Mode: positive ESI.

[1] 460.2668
strong (>30%): 119.086 [C9H11+]
medium (5-30%): 135.081 [C9H11O+] 107.086 [C8H11+]
weak (<5%): 415.211 [C23H28N4NaO2+ loss of C2H7N]
What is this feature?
Best ion formula, uncertain: C25H35N5NaO2+. A better scan would help confirm this. Confidence 0.82. RT = 858 s.
Ranked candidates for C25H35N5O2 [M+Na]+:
N=C(N)c1ccc(OCCCC2CCN(CCCOc3ccc(C(=N)N)cc3)CC2)cc1 11%
something else 89%

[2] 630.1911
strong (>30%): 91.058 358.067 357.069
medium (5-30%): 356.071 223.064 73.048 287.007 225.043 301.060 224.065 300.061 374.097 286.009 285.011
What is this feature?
Formula: undetermined. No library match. RT = 859 s

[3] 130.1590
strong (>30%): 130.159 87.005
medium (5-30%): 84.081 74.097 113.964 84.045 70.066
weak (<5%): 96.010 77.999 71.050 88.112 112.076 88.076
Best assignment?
Best ion formula, uncertain: C8H20N+. RT = 862 s

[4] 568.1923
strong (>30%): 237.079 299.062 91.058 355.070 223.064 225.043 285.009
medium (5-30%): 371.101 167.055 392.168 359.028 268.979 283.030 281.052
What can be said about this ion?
Formula: undetermined. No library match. RT = 872 s

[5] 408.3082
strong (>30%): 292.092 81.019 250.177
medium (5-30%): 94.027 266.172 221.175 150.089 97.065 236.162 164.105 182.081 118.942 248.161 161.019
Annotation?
By mass alone: 97.065 C6H9O+. Formula: undetermined. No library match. RT = 881 s

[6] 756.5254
strong (>30%): 107.086 [C8H11+] 125.096 [C8H13O+] 185.117 [C10H17O3+] 153.091 [C9H13O2+] 149.096 [C10H13O+] 167.107 [C10H15O2+] 671.454 [C40H63O8+ loss of CH11NO3] 123.081 [C8H11O+]
medium (5-30%): 135.081 [C9H11O+] 461.325 [C28H45O5+] 95.086 [C7H11+] 265.181 [C16H25O3+] 689.459 81.071 [C6H9+]
Annotation?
C41H74NO11+; most likely C41H70O11 as [M+NH4]+. No structure assigned. Confidence 1.00. RT = 882 s.
Ranked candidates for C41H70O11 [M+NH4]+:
COC1CC(CC2CCC(C)C(C(C)C(=O)O)O2)OC2(OC(C)(C3CCC(C)(C4OC(C5OC(CO)(OC)C(C)CC5C)CC4C)O3)CC2C)C1C 8%
COCC1(O)OC(C2CC(C)C(C3(C)CCC(C4(C)CC(C)C5(OC(CC6CCC(C)C(C(C)C(=O)O)O6)CC(OC)C5C)O4)O3)O2)C(C)CC1C 4%
COC(=O)C(C)C1OC(CC2CC(OC)C(C)C3(O2)OC(C)(C2CCC(C)(C4OC(C5OC(O)(CO)C(C)CC5C)CC4C)O2)CC3C)CCC1C (in silico) 4%
COC1CC(CC(O)CCC(C)C=C(C)C(=O)O)OC2(OC(C)(C3CCC(C)(C4OC(C5OC(OC)(OC)C(C)CC5C)CC4C)O3)CC2C)C1C 4%
something else 80%

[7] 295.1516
strong (>30%): 295.152 [C14H24NaO5+ precursor] 237.110 [C11H18NaO4+ loss of C3H6O]
medium (5-30%): 123.042 [C5H8NaO2+] 179.068 [C8H12NaO3+] 195.100 [C9H16NaO3+] 250.164 109.102 [C8H13+] 107.086 [C8H11+] 81.071 [C6H9+] 95.086 [C7H11+] 240.076 123.081 [C8H11O+] 83.049 [C5H7O+] 209.078 [C9H14NaO4+ loss of C5H10O]
What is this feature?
C14H24NaO5+; most likely C14H24O5 as [M+Na]+. No structure assigned. Confidence 0.75. RT = 883 s

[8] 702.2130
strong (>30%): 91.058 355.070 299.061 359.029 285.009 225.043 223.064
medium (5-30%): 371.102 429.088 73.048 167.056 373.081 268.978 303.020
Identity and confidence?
Reads as siloxane background ion. Confidence 0.95. RT = 884 s

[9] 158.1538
strong (>30%): 158.154 [C9H20NO+ precursor] 102.092 [C5H12NO+ loss of C4H8]
medium (5-30%): 112.112 [C7H14N+ loss of C2H6O] 86.097 [C5H12N+ loss of C4H8O]
weak (<5%): 102.055 70.066 [C4H8N+ loss of C5H12O] 114.930
Best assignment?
C9H20NO+; most likely C9H19NO as [M+H]+. No structure assigned. Confidence 0.88. RT = 891 s

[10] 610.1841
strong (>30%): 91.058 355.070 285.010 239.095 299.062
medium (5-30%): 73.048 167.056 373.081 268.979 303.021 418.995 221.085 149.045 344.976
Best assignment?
Reads as siloxane background ion. Confidence 0.95. RT = 899 s

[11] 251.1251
strong (>30%): 251.125 [C12H20NaO4+ precursor] 193.084 [C9H14NaO3+ loss of C3H6O]
medium (5-30%): 123.081 [C8H11O+]
weak (<5%): 95.086 [C7H11+] 109.065 [C7H9O+] 119.085 [C9H11+] 233.081 223.023 153.054 135.118 [C10H15+]
What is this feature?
C12H20NaO4+; most likely C12H20O4 as [M+Na]+. No structure assigned. Confidence 0.71. RT = 901 s

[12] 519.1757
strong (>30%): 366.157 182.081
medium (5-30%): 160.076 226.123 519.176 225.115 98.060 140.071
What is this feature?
By mass alone: 140.071 C7H10NO2+, 98.060 C5H8NO+. Tentative formulas, best first: C28H27N2O8+ 0.31. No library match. RT = 902 s

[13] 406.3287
strong (>30%): 406.329 [C23H45NNaO3+ precursor] 360.324 [C22H43NNaO+ loss of CH2O2]
medium (5-30%): 388.132 161.018
weak (<5%): 97.065 [C6H9O+] 73.057 403.741 204.063 205.064
Annotation?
Best ion formula, uncertain: C23H45NNaO3+. A better scan would help confirm this. Confidence 0.83. RT = 906 s.
Ranked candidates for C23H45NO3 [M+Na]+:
Serinolamide A, CCCCCCCCCCCCCC=CCCC(=O)N(C)C(CO)COC 14%
something else 86%

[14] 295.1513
strong (>30%): 295.152 [C14H24NaO5+ precursor] 237.110 [C11H18NaO4+ loss of C3H6O]
medium (5-30%): 179.068 [C8H12NaO3+] 123.042 [C5H8NaO2+] 195.100 [C9H16NaO3+] 109.102 [C8H13+] 250.163 137.057 [C6H10NaO2+] 181.084 [C8H14NaO3+] 235.131 [C12H20NaO3+ loss of C2H4O2] 179.106
weak (<5%): 97.065 [C6H9O+] 95.086 [C7H11+] 123.080 [C8H11O+]
What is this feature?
C14H24NaO5+; most likely C14H24O5 as [M+Na]+. No structure assigned. Confidence 0.76. RT = 907 s

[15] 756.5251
strong (>30%): 125.096 [C8H13O+] 107.086 [C8H11+] 149.096 [C10H13O+] 657.433 153.091 [C9H13O2+] 123.081 [C8H11O+] 167.107 [C10H15O2+]
medium (5-30%): 109.102 [C8H13+] 675.448 [C39H63O9+ loss of C2H11NO2] 171.102 [C9H15O3+] 461.324 95.086 [C7H11+] 109.065 [C7H9O+] 265.180 [C16H25O3+]
What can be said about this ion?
[M+NH4]+ of C41H70O11; a weak lead is COCC1(O)OC(C2CC(C)C(C3(C)CCC(C4(C)CC(C)C5(OC(CC6CCC(C)C(C(C)C(=O)O)O6)CC(OC)C5C)O4)O3)O2)C(C)CC1C or something close to it. Confidence 0.52. RT = 907 s

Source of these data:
Source: Streptomyces cattleya
Acquired on: Q Exactive
Sample: genotype: wild type; medium: R5A; extract: PBS
Data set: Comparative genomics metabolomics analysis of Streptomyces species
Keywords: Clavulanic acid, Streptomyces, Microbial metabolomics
